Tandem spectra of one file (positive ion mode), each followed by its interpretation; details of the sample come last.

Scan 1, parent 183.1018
+++ [above 25% of base peak] | 165.091 [C10H13O2+]	155.070 [C8H11O3+]	140.047 [C7H8O3+•]	137.096 [C9H13O+]	133.029	125.060 [C7H9O2+]	123.081 [C8H11O+]	123.044 [C7H7O2+]	113.964	95.086 [C7H11+]	95.049 [C6H7O+]
++ [5-25%] | 183.102 [C10H15O3+ (precursor)]	159.970	147.081 [C10H11O+]	141.959	131.974	119.086 [C9H11+]	109.101 [C8H13+]	99.044 [C5H7O2+]	97.065 [C6H9O+]	93.070 [C7H9+]	81.070 [C6H9+]
Result: C10H15O3+; most likely C10H14O3 as [M+H]+. No structure assigned. Retention time: 0.0 min.

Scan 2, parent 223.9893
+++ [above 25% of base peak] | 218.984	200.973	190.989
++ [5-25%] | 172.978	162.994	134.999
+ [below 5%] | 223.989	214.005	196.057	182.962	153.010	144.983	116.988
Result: Likely metal adduct ion. Retention time: 0.2 min.

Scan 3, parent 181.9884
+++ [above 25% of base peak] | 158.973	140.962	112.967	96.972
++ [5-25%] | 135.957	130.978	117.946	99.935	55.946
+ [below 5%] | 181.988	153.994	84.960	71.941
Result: Likely inorganic or metal-containing ion. Retention time: 0.2 min.

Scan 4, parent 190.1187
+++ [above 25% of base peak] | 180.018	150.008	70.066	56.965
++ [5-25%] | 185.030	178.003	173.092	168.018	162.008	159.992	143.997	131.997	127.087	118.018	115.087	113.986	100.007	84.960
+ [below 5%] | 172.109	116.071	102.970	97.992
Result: C7H16N3O3+; most likely C7H15N3O3 as [M+H]+. No structure assigned. Some main peaks are unassigned, so the spectrum may be mixed. Retention time: 0.2 min.

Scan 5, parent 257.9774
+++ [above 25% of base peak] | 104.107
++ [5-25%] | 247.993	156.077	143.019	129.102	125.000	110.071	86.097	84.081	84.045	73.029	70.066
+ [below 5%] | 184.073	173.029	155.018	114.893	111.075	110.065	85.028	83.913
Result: Likely inorganic or metal-containing ion. A better scan would help confirm this. Retention time: 0.2 min.

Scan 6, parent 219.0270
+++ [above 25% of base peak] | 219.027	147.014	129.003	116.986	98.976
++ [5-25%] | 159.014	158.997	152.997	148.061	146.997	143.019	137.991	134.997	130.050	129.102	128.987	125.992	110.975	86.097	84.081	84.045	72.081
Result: Small ions: 130.050 C5H8NO3+, 84.045 C4H6NO+. Possible markers: 84.045 (glutamate or glutamine fragment). No confident formula. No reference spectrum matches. Retention time: 0.2 min.

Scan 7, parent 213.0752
+++ [above 25% of base peak] | 156.077 [C6H10N3O2+]	110.071 [C5H8N3+]
++ [5-25%] | 213.075 [C6H14KN4O2+ (precursor)]	196.047	195.088	183.051	178.061	167.093	155.019	143.019	138.035	122.072 [C6H8N3+]	85.029 [C4H5O2+]	73.029 [C3H5O2+]	70.066 [C4H8N+]
+ [below 5%] | 185.030	150.067	147.040	144.034	116.071	97.029	61.040
Result: [M+K]+ of C6H14N4O2; best candidate, uncertain: Arginine, NC(N)=NCCCC(N)C(=O)O. Another ion of the same compound would help confirm this. Retention time: 0.2 min.

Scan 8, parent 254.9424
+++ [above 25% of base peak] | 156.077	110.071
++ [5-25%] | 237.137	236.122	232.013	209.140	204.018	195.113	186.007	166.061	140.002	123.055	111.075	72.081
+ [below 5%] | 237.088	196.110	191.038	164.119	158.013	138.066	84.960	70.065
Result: No confident formula. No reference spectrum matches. Retention time: 0.2 min.

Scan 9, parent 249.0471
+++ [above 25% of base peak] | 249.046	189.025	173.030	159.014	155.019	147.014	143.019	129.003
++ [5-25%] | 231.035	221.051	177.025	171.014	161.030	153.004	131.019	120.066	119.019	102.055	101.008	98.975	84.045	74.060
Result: Small ions: 102.055 C4H8NO2+, 84.045 C4H6NO+, 74.060 C3H8NO+. No confident formula. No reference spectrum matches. Retention time: 0.3 min.

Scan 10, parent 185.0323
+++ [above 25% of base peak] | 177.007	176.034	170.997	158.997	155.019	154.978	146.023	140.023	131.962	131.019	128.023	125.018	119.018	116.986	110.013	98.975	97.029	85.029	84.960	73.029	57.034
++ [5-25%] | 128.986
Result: Small ions: 73.029 C3H5O2+. No confident formula. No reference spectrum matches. Retention time: 0.3 min.

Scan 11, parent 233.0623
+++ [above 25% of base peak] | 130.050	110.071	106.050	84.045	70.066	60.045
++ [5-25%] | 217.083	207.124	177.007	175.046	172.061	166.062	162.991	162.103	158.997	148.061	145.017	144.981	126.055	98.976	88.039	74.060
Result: No confident formula. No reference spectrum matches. Retention time: 0.3 min.

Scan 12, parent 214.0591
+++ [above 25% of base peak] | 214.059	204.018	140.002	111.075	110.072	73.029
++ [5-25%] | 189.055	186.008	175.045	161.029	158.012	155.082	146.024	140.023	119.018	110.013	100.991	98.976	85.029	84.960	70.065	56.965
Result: Best ion formula, uncertain: C6H13KN3O3+. Another ion of the same compound would help confirm this. Retention time: 0.3 min.

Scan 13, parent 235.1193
+++ [above 25% of base peak] | 235.119 [C11H15N4O2+ (precursor)]	106.050	84.045 [C4H6NO+]	60.045 [C2H6NO+]
++ [5-25%] | 217.083	172.061	166.061 [C7H8N3O2+]	162.103 [C9H12N3+]	130.050	110.072 [C5H8N3+]	88.040 [C3H6NO2+]	70.066 [C4H8N+]
+ [below 5%] | 218.067	207.124 [C10H15N4O+]	175.045	171.077	148.061	144.981	126.055 [C6H8NO2+]	102.055 [C4H8NO2+]	98.976	82.053
Result: The ion is C11H15N4O2+. Retention time: 0.3 min.

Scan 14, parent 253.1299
+++ [above 25% of base peak] | 235.120 [C11H15N4O2+]	110.071 [C5H8N3+]
++ [5-25%] | 253.130 [C11H17N4O3+ (precursor)]	235.071	156.077 [C6H10N3O2+]	116.071 [C5H10NO2+]	70.066 [C4H8N+]
+ [below 5%] | 232.182	217.090	166.061	138.066 [C6H8N3O+]	136.076	130.051	121.040	120.081	120.062	97.920	97.028	93.045	85.891	83.061	73.029
Result: Tentatively Histidylproline, NC(Cc1c[nH]cn1)C(=O)N1CCCC1C(=O)O or a related isomer (C11H16N4O3, [M+H]+). Class: Carboxylic acids and derivatives. Retention time: 0.3 min.
Structure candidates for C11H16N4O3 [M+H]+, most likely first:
- Histidylproline, NC(Cc1c[nH]cn1)C(=O)N1CCCC1C(=O)O 54%
- Pro-His, O=C(O)C(Cc1cnc[nH]1)NC(=O)C1CCCN1 3%
- not listed 43%

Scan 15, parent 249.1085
+++ [above 25% of base peak] | 129.003	120.066 [C4H10NO3+]	102.055 [C4H8NO2+]	84.045 [C4H6NO+]	74.060 [C3H8NO+]
++ [5-25%] | 232.082 [C9H14NO6+]	231.098 [C9H15N2O5+]	189.025	186.077 [C8H12NO4+]	185.092 [C8H13N2O3+]	173.030	161.030	159.014	155.019	147.014	143.019	130.050 [C5H8NO3+]	56.050 [C3H6N+]
+ [below 5%] | 249.108 [C9H17N2O6+ (precursor)]	207.020	177.024	131.019
Result: [M+H]+ of C9H16N2O6, probably gamma-glutamylthreonine, CC(O)C(NC(=O)CCC(N)C(=O)O)C(=O)O. Class: Carboxylic acids and derivatives. Retention time: 0.3 min.
Structure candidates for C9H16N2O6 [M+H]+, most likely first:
- gamma-glutamylthreonine, CC(O)C(NC(=O)CCC(N)C(=O)O)C(=O)O 74%
- not listed 26%

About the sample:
Source: Homo sapiens
Acquired on: Q Exactive
Sample metadata: material: skin swab
Project: Pharm vs Control Skin study
Tags: Skin, Metabolomics, Drugs
